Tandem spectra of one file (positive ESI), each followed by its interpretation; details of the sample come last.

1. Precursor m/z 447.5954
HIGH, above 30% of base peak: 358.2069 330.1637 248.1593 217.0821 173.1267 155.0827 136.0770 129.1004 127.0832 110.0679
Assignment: Unknown. Elutes at 3.7 min.

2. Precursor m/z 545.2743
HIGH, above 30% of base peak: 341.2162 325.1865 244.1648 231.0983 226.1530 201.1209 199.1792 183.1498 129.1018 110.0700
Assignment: Low-mass fragments fit 110.0700 C5H8N3+. Possible markers: 110.0700 (histidine immonium). Elutes at 3.7 min.

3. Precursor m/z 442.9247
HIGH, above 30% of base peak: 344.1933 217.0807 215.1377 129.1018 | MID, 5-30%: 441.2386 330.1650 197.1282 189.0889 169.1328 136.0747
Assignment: Not annotated. Elutes at 3.6 min.

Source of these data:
Organism: Mus musculus
Mass spectrometer: maXis
Preparation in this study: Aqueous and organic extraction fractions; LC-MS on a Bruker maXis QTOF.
Extract: aqueous
Dataset: Mouse dataset
Accession: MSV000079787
